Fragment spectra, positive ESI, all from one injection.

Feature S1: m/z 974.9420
(577.6765 10); (591.6251 18); (605.7174 10); (621.6598 13); (647.8654 38); (673.7543 44) C48H97+; (675.7360 100) C47H95O+; (689.8289 9); (701.6992 89); (705.5103 10); (888.0227 11); (914.7563 9); (915.7087 9); (917.1952 10); (952.1115 11); (953.5974 11); (956.8163 34); (957.9999 73)
Which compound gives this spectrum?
Best ion formula, uncertain: C63H124NO5+. Confidence 0.74. Elutes at 4476 s.

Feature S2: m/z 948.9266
(563.5368 4); (565.7083 6); (579.5880 7); (591.6933 3); (593.6599 4) C41H85O+; (619.6317 4); (621.7147 5); (647.6919 30); (649.6823 16) C44H89O2+; (675.6898 100); (931.0845 7); (931.9255 36)
What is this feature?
Best ion formula, uncertain: C61H122NO5+. A better scan would help confirm this. Confidence 0.70. Elutes at 4477 s.

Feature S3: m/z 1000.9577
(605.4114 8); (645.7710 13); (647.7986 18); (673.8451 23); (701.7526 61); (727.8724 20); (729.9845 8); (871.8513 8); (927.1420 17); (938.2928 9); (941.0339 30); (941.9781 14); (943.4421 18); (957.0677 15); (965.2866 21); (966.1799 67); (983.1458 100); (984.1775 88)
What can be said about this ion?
Best ion formula, uncertain: C65H126NO5+. A better scan would help confirm this. Elutes at 4479 s.

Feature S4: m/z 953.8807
(97.1008 1) C7H13+; (647.6318 1); (649.6491 2) C43H85O3+; (650.6522 1); (669.6148 1) C43H82NaO3+; (671.6317 1); (675.6637 1); (676.6677 1); (697.6460 1) C45H86NaO3+; (953.8848 100) C61H118NaO5+ (precursor)
Identity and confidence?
Best ion formula, uncertain: C61H118NaO5+. Confidence 0.50. Elutes at 4483 s.

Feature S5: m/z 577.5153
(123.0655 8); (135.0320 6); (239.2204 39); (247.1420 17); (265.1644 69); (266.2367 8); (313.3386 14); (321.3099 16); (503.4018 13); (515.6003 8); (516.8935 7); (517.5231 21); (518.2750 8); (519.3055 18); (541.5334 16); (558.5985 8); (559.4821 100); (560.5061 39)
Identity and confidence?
Ion formula C37H69O4+; adduct and structure open. A better scan would help confirm this. Elutes at 4493 s.

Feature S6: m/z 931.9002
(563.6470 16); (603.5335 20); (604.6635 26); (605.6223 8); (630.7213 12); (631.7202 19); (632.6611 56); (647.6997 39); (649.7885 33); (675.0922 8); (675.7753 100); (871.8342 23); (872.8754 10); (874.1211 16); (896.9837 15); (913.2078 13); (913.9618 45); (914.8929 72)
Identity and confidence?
Best ion formula, uncertain: C61H119O5+. Elutes at 4495 s.

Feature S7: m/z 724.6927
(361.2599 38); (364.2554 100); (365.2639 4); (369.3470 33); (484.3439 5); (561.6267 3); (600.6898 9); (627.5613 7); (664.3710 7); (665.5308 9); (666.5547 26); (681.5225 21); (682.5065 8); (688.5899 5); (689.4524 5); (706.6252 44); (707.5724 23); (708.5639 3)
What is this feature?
Best ion formula, uncertain: C49H90NO2+. Some main peaks are unassigned, so the spectrum may be mixed. Elutes at 4500 s.

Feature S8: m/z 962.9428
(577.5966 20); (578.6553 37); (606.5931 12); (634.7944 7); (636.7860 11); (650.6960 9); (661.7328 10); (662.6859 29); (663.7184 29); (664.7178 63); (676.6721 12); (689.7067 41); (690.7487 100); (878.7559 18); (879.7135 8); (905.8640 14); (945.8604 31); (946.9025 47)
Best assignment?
Best ion formula, uncertain: C62H124NO5+. A better scan would help confirm this. Elutes at 4502 s.

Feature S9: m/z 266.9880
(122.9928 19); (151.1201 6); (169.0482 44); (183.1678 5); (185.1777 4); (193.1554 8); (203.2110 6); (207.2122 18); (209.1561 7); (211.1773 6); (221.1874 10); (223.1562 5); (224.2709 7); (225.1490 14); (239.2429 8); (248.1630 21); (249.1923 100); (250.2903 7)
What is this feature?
Likely inorganic or metal-containing ion. A better scan would help confirm this. Confidence 0.78. Elutes at 4504 s.

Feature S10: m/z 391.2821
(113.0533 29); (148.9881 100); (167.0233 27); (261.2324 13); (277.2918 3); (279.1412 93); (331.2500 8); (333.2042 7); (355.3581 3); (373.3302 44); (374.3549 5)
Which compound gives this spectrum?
Best ion formula, uncertain: C24H39O4+. A better scan would help confirm this. Some main peaks are unassigned, so the spectrum may be mixed. Elutes at 4505 s.

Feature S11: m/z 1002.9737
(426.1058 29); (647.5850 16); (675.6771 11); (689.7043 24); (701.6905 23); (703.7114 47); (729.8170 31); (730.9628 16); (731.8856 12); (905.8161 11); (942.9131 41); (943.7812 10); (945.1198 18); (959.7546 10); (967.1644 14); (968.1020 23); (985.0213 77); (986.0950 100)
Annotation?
Best ion formula, uncertain: C65H128NO5+. A better scan would help confirm this. Elutes at 4509 s.

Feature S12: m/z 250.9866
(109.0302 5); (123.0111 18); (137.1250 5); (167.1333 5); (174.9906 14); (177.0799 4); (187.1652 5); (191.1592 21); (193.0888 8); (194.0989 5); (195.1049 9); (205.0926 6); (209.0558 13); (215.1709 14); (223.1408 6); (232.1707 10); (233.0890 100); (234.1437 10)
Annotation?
Likely inorganic or metal-containing ion. A better scan would help confirm this. Confidence 0.78. Elutes at 4514 s.

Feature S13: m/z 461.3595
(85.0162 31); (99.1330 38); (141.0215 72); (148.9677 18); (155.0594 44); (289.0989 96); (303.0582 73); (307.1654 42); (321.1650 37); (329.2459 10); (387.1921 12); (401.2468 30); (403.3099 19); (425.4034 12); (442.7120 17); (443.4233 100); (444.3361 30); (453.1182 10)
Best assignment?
Best ion formula, uncertain: C29H49O4+. A better scan would help confirm this. Some main peaks are unassigned, so the spectrum may be mixed. Elutes at 4515 s.

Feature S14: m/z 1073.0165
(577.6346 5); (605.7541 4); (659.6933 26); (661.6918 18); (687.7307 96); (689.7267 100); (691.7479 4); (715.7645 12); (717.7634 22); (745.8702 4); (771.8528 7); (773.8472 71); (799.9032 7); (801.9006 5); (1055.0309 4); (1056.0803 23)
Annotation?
Best ion formula, uncertain: C69H134NO6+. A better scan would help confirm this. Elutes at 4522 s.

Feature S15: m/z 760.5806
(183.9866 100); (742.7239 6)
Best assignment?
Ion formula C42H83NO8P+; adduct and structure open. Elutes at 4535 s.

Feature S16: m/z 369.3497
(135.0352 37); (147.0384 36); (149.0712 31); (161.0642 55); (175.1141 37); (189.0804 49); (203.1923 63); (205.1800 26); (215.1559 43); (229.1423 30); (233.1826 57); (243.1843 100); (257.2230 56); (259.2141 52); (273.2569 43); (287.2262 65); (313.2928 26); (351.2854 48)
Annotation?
Ion formula C27H45+; adduct and structure open. A better scan would help confirm this. Some main peaks are unassigned, so the spectrum may be mixed. Elutes at 4538 s.

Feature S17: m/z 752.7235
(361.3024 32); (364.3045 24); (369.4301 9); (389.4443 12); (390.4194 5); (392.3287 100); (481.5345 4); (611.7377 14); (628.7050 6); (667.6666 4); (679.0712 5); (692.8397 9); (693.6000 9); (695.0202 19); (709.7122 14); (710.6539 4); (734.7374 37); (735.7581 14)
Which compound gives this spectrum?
Best ion formula, uncertain: C51H94NO2+. Elutes at 4543 s.

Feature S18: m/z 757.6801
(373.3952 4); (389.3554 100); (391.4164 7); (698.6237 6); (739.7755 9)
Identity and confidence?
Best ion formula, uncertain: C51H90NaO2+. Another ion of the same compound would help confirm this. Some main peaks are unassigned, so the spectrum may be mixed. Elutes at 4544 s.

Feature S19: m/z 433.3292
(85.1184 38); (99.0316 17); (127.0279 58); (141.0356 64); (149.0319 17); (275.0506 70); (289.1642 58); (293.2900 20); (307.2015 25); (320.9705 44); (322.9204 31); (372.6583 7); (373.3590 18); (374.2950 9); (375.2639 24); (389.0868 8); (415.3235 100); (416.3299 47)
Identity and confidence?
Best ion formula, uncertain: C27H45O4+. Some main peaks are unassigned, so the spectrum may be mixed. Elutes at 4548 s.

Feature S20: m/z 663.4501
(439.2028 13) C26H32O4P+; (495.2651 100) C30H40O4P+; (551.3274 73) C34H48O4P+; (607.3898 20) C38H56O4P+ (loss of C4H8)
Identity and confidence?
Tentatively Tris(2,4-di-tert-butylphenyl)phosphate, CC(C)(C)c1ccc(OP(=O)(Oc2ccc(C(C)(C)C)cc2C(C)(C)C)Oc2ccc(C(C)(C)C)cc2C(C)(C)C)c(C(C)(C)C)c1 (C42H63O4P, [M+H]+). Likely class: Organic phosphoric acids and derivatives. Confidence 0.54. Elutes at 4550 s.
Possible structures for C42H63O4P [M+H]+ (probability): Tris(2,4-di-tert-butylphenyl)phosphate, CC(C)(C)c1ccc(OP(=O)(Oc2ccc(C(C)(C)C)cc2C(C)(C)C)Oc2ccc(C(C)(C)C)cc2C(C)(C)C)c(C(C)(C)C)c1, p=54%; tris(3,5-ditert-butylphenyl) phosphate, CC(C)(C)c1cc(OP(=O)(Oc2cc(C(C)(C)C)cc(C(C)(C)C)c2)Oc2cc(C(C)(C)C)cc(C(C)(C)C)c2)cc(C(C)(C)C)c1, p=4%; none of these, p=42%

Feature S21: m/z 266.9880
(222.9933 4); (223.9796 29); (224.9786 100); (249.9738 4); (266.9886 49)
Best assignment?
Likely inorganic or metal-containing ion. Confidence 0.80. Elutes at 4562 s.

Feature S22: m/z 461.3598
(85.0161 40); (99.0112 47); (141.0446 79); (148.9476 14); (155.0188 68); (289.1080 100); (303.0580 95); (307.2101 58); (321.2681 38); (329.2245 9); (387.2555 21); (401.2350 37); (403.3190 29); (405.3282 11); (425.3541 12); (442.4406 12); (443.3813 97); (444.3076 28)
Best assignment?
Best ion formula, uncertain: C29H49O4+. A better scan would help confirm this. Some main peaks are unassigned, so the spectrum may be mixed. Elutes at 4573 s.

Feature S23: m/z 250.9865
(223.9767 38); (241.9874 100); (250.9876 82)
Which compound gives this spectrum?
Likely inorganic or metal-containing ion. Confidence 0.80. Elutes at 4574 s.

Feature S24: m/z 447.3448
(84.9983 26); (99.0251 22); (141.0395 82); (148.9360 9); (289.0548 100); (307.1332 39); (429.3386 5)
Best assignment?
Best ion formula, uncertain: C28H47O4+. A better scan would help confirm this. Some main peaks are unassigned, so the spectrum may be mixed. Elutes at 4578 s.

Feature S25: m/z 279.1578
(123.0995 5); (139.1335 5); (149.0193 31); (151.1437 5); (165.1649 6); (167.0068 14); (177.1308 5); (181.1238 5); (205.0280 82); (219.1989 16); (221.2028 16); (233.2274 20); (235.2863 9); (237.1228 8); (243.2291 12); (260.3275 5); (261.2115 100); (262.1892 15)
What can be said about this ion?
Best ion formula, uncertain: C16H23O4+. Some main peaks are unassigned, so the spectrum may be mixed. Elutes at 4582 s.

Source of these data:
Organism: Homo sapiens
MS platform: LTQ Orbitrap Velos
Preparation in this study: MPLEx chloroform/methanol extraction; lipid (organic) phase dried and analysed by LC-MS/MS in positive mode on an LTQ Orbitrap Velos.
Sample metadata: material: Calu-3 2B4 cells; time: 0 hours; treatment: icMERS-CoV infection; method: lipidomics, positive mode
Dataset: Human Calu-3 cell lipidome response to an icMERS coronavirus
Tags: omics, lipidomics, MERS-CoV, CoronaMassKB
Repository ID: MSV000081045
